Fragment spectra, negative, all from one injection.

{"spectrum_id": "F1", "prec_mz": 1421.9537, "charge_state": "1-", "x": [78.9581, 96.9689, 152.9954, 253.2180, 277.2200, 279.2339, 281.2495, 303.2338, 389.2112, 407.2214, 415.2297, 417.2411, 439.2271, 669.4545, 671.4683, 693.4551, 695.4830, 721.4850, 727.5045, 829.4467, 1421.9688], "RelativeIntensity": [28, 3, 52, 100, 3, 12, 31, 15, 36, 14, 4, 7, 4, 2, 16, 12, 2, 3, 2, 2, 11], "label": ["", "", "C3H6O5P-", "C16H29O2-", "", "C18H31O2-", "C18H33O2-", "C20H31O2-", "C19H34O6P-", "C19H36O7P-", "", "C21H38O6P-", "C23H36O6P-", "", "", "", "", "", "", "", "precursor"]}
Interpretation: Best ion formula, uncertain: C79H139O17P2-. A better scan would help confirm this. (p = 0.79). It comes off at 956 s. Energy setting: 25.

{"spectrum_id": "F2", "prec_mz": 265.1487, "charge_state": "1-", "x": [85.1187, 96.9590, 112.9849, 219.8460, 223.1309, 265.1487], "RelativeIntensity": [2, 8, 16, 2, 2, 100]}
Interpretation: Best ion formula, uncertain: C12H25O4S-. It comes off at 959 s. Energy setting: 25.

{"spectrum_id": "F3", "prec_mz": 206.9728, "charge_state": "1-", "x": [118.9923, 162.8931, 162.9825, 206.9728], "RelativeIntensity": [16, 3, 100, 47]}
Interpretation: Likely inorganic or metal-containing ion. (p = 0.80). It comes off at 959 s. Energy setting: 25.

{"spectrum_id": "F4", "prec_mz": 966.7918, "charge_state": "1-", "x": [163.8901, 255.2327, 271.7637, 281.2491, 966.7947], "RelativeIntensity": [9, 11, 7, 100, 41], "label": ["", "C16H31O2-", "", "C18H33O2-", "precursor"]}
Interpretation: Likely formula C57H110NO8P ([M-H]-, ion C57H109NO8P-). (p = 0.75). It comes off at 960 s. Energy setting: 25.

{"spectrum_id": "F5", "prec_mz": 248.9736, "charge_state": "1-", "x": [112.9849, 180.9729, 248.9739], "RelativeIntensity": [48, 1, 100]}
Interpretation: Likely inorganic or metal-containing ion. A better scan would help confirm this. (p = 0.78). It comes off at 958 s. Energy setting: 25.

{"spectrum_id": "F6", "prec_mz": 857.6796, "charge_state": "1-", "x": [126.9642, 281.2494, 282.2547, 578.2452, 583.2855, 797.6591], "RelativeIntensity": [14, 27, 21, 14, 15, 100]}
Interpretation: Ion formula C48H94N2O8P-; adduct and structure open. A better scan would help confirm this. It comes off at 958 s. Energy setting: 25.

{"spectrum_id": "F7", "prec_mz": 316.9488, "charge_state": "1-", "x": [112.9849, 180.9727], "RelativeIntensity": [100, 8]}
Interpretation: Likely inorganic or metal-containing ion. (p = 0.80). It comes off at 955 s. Energy setting: 25.

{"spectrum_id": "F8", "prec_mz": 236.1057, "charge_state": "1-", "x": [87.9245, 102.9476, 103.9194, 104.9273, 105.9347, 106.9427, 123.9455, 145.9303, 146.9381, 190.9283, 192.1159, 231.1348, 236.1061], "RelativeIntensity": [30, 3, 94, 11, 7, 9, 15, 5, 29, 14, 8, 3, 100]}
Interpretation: Likely inorganic or metal-containing ion. (p = 0.80) The spectrum may be mixed. It comes off at 960 s. Energy setting: 25.

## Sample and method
Organism or sample type: Homo sapiens
Instrument: ABI Sciex 6600 TripleTOF
Study design: Untargeted metabolomics of wild-type and circLARP2-deficient (CRISPR knockout) PLC hepatocellular carcinoma cells. The study asks how loss of this circular RNA changes cellular metabolism and lipid content.
Material: Cultured cells
Genotype: wild type
Strain: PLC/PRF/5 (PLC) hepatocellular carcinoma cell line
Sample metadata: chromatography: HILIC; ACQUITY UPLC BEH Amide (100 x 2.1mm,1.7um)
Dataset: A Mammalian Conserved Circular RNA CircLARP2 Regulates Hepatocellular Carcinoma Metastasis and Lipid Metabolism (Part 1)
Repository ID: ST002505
